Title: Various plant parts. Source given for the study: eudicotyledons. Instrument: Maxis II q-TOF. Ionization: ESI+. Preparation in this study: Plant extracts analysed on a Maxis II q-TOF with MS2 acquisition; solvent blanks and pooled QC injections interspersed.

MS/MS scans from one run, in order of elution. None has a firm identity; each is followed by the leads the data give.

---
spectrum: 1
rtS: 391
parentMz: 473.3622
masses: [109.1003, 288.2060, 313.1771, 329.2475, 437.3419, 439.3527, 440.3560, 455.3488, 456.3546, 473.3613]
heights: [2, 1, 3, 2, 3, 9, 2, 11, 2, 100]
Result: Ion C30H49O4+, likely [M+H]+ of C30H48O4; structure open.

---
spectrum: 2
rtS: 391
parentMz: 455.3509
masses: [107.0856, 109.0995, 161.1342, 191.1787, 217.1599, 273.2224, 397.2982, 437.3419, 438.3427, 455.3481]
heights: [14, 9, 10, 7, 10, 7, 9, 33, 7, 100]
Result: Composition C30H47O3+; not identified further.

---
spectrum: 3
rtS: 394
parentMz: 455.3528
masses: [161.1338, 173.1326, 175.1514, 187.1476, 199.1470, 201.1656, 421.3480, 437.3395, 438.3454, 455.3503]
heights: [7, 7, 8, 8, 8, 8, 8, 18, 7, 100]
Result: Composition C30H47O3+; not identified further.

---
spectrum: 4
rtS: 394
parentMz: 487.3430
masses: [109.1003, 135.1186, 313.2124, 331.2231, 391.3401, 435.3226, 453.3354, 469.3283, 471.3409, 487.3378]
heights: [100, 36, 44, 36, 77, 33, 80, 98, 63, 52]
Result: Best ion formula, uncertain: C30H47O5+. This scan alone may not settle the call.

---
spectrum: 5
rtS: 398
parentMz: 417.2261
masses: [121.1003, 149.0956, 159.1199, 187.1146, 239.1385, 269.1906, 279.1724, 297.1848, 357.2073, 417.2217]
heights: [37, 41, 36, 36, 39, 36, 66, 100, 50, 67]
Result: Unassigned.

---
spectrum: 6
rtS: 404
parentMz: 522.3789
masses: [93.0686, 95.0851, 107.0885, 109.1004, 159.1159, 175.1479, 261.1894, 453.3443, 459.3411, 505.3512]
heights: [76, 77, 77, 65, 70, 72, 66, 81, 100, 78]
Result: Neutral losses: NH3 to 505.3512. By mass alone: 159.1159 C12H15+, 109.1004 C8H13+, 95.0851 C7H11+.

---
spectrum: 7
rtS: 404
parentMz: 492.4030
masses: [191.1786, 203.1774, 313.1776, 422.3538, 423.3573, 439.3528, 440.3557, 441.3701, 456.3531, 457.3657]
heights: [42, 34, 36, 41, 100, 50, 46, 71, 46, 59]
ann: ["C14H23+", "C15H23+", null, "C30H46O+•", null, "C30H47O2+ (2 H2O + NH3 lost)", null, null, null, "C30H49O3+ (H2O + NH3 lost)"]
Result: Best ion formula, uncertain: C30H54NO4+. (p = 0.81).
Chance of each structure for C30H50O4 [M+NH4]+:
CC1(C)CCC2(OC=O)CCC3(C)C(C(O)CC4C5(C)CCC(O)C(C)(C)C5CCC43C)C2C1: 0.13
not listed: 0.87

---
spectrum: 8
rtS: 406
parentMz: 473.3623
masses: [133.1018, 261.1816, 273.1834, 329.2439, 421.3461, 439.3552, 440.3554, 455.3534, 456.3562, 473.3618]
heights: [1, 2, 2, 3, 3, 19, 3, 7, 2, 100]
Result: Composition C30H49O4+; not identified further.

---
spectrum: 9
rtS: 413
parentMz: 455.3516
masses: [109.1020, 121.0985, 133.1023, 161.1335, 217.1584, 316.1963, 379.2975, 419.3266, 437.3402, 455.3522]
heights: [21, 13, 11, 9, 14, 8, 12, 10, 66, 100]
ann: [null, null, null, null, "C15H21O+", null, "C27H39O+ (C3H8O2 lost)", "C30H43O+ (2 H2O lost)", "C30H45O2+ (H2O lost)", "C30H47O3+ precursor"]
Result: Ion C30H47O3+, likely [M+H]+ of C30H46O3; structure open. This scan alone may not settle the call. (p = 0.76)

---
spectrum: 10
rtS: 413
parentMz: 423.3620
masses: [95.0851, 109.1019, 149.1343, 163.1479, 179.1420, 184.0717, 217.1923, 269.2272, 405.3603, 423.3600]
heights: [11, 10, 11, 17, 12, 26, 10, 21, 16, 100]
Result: By mass alone: 163.1479 C12H19+, 95.0851 C7H11+.

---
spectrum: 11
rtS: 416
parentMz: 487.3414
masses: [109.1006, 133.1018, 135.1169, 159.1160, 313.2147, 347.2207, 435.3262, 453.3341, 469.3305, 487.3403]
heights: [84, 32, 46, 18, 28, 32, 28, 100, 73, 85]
ann: ["C8H13+", null, "C10H15+", "C12H15+", "C21H29O2+", "C21H31O4+", null, null, "C30H45O4+ (H2O lost)", "C30H47O5+ precursor"]
Result: Composition C30H47O5+; not identified further. (p = 1.00)

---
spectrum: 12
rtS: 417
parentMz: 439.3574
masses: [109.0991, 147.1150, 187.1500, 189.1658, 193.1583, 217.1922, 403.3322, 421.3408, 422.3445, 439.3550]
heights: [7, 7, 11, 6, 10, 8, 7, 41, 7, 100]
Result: Composition C30H47O2+; not identified further. This scan alone may not settle the call.

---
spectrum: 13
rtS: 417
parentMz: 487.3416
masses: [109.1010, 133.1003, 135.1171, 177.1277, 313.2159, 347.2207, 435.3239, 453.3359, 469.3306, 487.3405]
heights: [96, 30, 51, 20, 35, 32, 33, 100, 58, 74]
ann: ["C8H13+", null, "C10H15+", "C12H17O+", "C21H29O2+", "C21H31O4+", null, null, "C30H45O4+ (H2O lost)", "C30H47O5+ precursor"]
Result: Composition C30H47O5+; not identified further. (p = 1.00)

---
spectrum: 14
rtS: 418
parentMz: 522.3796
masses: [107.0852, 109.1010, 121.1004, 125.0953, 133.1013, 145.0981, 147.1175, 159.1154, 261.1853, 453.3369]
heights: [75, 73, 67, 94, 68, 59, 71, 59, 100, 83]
ann: ["C8H11+", "C8H13+", null, "C8H13O+", null, null, null, "C12H15+", "C17H25O2+", null]
Result: Ion C30H52NO6+, likely [M+NH4]+ of C30H48O6; structure open. (p = 0.84)

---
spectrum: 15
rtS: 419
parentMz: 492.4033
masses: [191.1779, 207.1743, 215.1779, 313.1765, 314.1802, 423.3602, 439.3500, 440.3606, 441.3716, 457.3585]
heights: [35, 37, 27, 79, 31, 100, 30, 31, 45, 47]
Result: Ion C30H54NO4+, likely [M+NH4]+ of C30H50O4; structure open.

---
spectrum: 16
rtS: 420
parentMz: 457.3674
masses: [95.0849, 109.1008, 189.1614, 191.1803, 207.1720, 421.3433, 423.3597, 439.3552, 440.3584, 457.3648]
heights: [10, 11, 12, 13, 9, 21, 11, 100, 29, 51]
ann: ["C7H11+", "C8H13+", null, null, null, "C30H45O+ (2 H2O lost)", null, "C30H47O2+ (H2O lost)", null, "C30H49O3+ precursor"]
Result: Ion C30H49O3+, likely [M+H]+ of C30H48O3; structure open. (p = 0.89)

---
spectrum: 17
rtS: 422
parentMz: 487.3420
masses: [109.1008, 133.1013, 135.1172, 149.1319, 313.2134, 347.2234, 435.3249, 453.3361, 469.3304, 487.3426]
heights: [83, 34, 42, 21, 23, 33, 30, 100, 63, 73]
ann: ["C8H13+", null, "C10H15+", "C11H17+", "C21H29O2+", null, null, null, "C30H45O4+ (H2O lost)", "C30H47O5+ precursor"]
Result: Composition C30H47O5+; not identified further. (p = 1.00)

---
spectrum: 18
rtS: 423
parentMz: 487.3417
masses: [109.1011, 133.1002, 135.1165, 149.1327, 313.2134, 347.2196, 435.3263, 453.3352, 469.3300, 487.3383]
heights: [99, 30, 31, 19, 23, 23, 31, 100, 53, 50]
ann: ["C8H13+", null, "C10H15+", "C11H17+", "C21H29O2+", "C21H31O4+", null, null, "C30H45O4+ (H2O lost)", "C30H47O5+ precursor"]
Result: Composition C30H47O5+; not identified further. (p = 1.00)

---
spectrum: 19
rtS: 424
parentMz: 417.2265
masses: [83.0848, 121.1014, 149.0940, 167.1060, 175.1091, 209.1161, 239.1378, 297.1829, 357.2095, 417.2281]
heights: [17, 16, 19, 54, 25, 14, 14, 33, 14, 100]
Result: By mass alone: 83.0848 C6H11+.

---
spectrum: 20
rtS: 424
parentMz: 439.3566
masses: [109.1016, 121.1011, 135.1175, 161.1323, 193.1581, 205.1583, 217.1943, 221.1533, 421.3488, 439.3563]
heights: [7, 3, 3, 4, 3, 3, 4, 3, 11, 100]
ann: ["C8H13+", null, null, "C12H17+", "C13H21O+", "C14H21O+", "C16H25+", "C14H21O2+", null, "C30H47O2+ precursor"]
Result: Composition C30H47O2+; not identified further. Likely class: Prenol lipids. (p = 1.00)

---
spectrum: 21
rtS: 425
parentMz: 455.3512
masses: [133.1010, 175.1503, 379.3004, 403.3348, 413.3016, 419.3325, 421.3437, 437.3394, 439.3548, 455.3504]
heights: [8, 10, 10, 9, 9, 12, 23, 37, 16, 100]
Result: Composition C30H47O3+; not identified further.

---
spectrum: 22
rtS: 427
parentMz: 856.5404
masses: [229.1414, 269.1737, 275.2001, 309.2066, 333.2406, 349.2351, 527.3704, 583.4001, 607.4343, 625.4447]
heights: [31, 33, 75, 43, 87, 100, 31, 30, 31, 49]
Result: No confident match or formula.

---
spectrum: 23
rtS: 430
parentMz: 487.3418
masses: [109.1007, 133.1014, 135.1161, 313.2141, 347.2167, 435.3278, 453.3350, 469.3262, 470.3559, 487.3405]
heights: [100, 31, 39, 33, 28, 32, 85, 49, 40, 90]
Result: Best ion formula, uncertain: C30H47O5+. This scan alone may not settle the call.

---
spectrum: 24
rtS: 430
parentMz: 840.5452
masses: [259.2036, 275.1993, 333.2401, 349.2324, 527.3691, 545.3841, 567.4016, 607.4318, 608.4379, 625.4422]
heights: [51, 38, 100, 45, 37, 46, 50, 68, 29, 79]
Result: Unassigned.

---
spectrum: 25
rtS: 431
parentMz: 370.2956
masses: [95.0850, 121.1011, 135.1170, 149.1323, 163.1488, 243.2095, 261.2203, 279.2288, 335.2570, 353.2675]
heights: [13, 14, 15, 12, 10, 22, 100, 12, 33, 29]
ann: ["C7H11+", null, "C10H15+", "C11H17+", null, "C18H27+", "C18H29O+", null, "C21H35O3+ (H2O + NH3 lost)", "C21H37O4+ (NH3 lost)"]
Result: Ion C21H40NO4+, likely [M+NH4]+ of C21H36O4; structure open. (p = 1.00)

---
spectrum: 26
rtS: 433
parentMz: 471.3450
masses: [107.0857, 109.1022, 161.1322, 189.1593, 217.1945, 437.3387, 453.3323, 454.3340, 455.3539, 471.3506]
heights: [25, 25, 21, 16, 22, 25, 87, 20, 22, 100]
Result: Neutral losses: H2O to 453.3323. By mass alone: 161.1322 C12H17+, 107.0857 C8H11+.

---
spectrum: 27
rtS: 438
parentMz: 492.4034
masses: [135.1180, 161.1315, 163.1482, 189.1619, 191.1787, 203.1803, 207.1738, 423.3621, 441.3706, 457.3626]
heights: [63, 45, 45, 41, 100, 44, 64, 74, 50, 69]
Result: Ion C30H54NO4+, likely [M+NH4]+ of C30H50O4; structure open.

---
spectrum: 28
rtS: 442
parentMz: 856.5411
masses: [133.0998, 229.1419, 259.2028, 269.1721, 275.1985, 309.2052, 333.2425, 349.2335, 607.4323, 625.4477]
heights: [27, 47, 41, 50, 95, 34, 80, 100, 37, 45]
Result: Unknown.

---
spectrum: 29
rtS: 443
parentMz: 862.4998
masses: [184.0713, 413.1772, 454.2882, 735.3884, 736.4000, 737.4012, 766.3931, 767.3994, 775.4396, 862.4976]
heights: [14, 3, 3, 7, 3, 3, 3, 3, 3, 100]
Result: No annotation.

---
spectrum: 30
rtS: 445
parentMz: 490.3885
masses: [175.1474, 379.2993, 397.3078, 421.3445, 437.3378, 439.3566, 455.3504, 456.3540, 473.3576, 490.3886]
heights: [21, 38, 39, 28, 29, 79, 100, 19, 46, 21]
ann: ["C13H19+", "C27H39O+", "C27H41O2+ (C3H11NO2 lost)", null, "C30H45O2+ (2 H2O + NH3 lost)", null, "C30H47O3+ (H2O + NH3 lost)", null, null, "C30H52NO4+ precursor"]
Result: Best ion formula, uncertain: C30H52NO4+. This scan alone may not settle the call. (p = 0.74)

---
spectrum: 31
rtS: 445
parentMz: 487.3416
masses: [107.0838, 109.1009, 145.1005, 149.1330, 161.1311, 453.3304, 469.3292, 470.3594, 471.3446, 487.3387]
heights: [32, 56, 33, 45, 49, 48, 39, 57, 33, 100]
ann: [null, "C8H13+", "C11H13+", "C11H17+", "C12H17+", null, "C30H45O4+ (H2O lost)", null, null, "C30H47O5+ precursor"]
Result: Composition C30H47O5+; not identified further. (p = 0.98)

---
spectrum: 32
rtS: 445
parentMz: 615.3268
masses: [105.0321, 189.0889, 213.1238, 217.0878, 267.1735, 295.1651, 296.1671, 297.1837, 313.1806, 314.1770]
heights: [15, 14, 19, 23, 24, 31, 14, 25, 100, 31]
ann: ["C7H5O+", null, "C10H17N2O3+", "C16H11N+•", "C19H23O+", "C15H23N2O4+", null, "C20H25O2+", null, "C22H22N2+•"]
Result: Best ion formula, uncertain: C33H47N2O9+. This ion alone may not settle the call. (p = 0.88)

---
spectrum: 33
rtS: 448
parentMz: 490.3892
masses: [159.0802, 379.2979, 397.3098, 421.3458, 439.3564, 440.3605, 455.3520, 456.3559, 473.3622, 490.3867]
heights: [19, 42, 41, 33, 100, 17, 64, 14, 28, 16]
ann: ["C11H11O+", "C27H39O+", "C27H41O2+ (C3H11NO2 lost)", null, null, null, "C30H47O3+ (H2O + NH3 lost)", null, "C30H49O4+ (NH3 lost)", "C30H52NO4+ precursor"]
Result: Best ion formula, uncertain: C30H52NO4+. (p = 0.75)

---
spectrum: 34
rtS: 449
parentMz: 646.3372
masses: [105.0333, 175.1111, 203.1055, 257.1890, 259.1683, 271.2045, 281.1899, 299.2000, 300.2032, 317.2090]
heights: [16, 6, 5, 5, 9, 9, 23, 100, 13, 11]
ann: ["C7H5O+", "C12H15O+", "C13H15O2+", "C18H25O+", "C17H23O2+", "C19H27O+", "C20H25O+", "C20H27O2+", null, "C20H29O3+"]
Result: Best ion formula, uncertain: C38H48NO8+. (p = 0.88)
